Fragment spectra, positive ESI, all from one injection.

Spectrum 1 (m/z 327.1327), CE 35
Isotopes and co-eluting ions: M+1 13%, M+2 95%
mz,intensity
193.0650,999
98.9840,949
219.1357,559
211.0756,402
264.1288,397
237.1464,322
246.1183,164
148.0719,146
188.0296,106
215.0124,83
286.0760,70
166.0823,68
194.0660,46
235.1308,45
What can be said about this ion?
Probably not a sample metabolite as such: calcium adduct ion, CaC18H25NS+. Confidence 0.50. It comes off at 549 s.

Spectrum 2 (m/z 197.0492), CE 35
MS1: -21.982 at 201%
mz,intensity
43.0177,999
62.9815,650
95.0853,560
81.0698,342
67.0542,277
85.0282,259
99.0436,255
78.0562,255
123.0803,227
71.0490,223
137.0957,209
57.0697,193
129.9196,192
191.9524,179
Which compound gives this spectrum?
By mass alone: 123.0803 C8H11O+, 81.0698 C6H9+, 71.0490 C4H7O+, 67.0542 C5H7+, 57.0697 C4H9+, 43.0177 C2H3O+. It comes off at 549 s.

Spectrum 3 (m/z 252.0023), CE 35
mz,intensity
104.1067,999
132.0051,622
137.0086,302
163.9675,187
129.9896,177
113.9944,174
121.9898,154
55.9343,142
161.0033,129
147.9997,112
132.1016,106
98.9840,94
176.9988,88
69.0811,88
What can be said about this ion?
Unknown. It comes off at 550 s.

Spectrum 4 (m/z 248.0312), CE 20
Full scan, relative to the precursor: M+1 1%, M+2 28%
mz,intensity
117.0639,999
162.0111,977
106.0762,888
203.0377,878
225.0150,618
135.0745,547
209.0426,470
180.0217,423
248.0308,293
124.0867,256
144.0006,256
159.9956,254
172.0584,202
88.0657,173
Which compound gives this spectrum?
No annotation. It comes off at 551 s.

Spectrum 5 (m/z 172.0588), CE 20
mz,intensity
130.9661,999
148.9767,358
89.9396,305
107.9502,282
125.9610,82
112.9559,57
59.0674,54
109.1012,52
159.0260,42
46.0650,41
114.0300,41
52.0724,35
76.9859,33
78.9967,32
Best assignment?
Likely inorganic or metal-containing ion. Confidence 0.80. It comes off at 551 s.

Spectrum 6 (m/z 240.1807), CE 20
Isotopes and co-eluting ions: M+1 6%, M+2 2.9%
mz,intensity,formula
46.0650,999,
195.1224,132,C8H19O5+ (loss of C2H7N)
89.0595,115,C4H9O2+
133.0856,102,
45.0334,95,C2H5O+
73.0283,33,
What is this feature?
Tentative composition C10H26NO5+. This spectrum alone may not be enough to confirm it. Confidence 0.82. It comes off at 556 s.

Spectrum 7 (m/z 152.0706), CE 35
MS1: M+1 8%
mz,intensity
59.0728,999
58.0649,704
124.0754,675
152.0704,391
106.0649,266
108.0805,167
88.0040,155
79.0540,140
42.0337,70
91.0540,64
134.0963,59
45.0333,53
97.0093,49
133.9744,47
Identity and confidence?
Tentative composition C8H10NO2+. It comes off at 557 s.

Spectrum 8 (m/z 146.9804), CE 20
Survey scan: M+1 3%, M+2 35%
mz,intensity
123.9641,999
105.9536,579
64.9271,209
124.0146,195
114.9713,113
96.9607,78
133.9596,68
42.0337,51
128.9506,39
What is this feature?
Likely inorganic or metal-containing ion. Confidence 0.80. It comes off at 558 s.

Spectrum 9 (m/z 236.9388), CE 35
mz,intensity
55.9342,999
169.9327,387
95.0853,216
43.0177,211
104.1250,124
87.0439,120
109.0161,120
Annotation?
Likely inorganic or metal-containing ion. Confidence 0.80. It comes off at 559 s.

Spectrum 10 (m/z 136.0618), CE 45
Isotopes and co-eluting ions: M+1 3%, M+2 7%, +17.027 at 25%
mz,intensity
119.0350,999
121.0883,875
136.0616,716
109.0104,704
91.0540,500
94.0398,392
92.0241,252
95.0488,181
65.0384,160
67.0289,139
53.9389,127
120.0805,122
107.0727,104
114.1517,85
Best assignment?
The ion is C5H6N5+. A better scan would help confirm this. It comes off at 562 s.

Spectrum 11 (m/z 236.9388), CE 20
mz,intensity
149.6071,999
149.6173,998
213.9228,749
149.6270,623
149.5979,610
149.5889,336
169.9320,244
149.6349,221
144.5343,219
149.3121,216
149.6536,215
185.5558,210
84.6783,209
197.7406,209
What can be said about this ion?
Likely inorganic or metal-containing ion. A better scan would help confirm this. Confidence 0.78. It comes off at 564 s.

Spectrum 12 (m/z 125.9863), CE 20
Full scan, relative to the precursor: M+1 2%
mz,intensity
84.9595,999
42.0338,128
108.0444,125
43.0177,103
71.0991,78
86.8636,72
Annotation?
Likely inorganic or metal-containing ion. Confidence 0.80. It comes off at 567 s.

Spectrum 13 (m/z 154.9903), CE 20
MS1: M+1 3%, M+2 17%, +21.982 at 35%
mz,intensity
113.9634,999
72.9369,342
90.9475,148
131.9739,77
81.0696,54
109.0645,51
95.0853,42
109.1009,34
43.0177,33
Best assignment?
Likely inorganic or metal-containing ion. Confidence 0.80. It comes off at 567 s.

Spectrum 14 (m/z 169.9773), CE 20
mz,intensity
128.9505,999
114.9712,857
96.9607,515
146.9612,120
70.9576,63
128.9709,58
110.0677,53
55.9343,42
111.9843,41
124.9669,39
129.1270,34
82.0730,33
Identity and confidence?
Likely inorganic or metal-containing ion. Confidence 0.80. It comes off at 571 s.

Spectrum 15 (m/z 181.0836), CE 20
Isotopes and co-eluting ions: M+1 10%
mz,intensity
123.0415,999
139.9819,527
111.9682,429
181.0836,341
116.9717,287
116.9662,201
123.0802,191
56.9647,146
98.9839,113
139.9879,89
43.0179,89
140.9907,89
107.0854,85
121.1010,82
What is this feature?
Tentative composition C8H14NaO3+. This spectrum alone may not be enough to confirm it. It comes off at 572 s.

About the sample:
Organism: Homo sapiens
Instrument: Thermo Orbitrap Fusion Lumos Tribrid
Method: reversed-phase positive mode
Treatment: untreated control
Health: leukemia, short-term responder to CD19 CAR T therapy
Material: CAR-T cells
This injection: outcome: Short term responders
Project: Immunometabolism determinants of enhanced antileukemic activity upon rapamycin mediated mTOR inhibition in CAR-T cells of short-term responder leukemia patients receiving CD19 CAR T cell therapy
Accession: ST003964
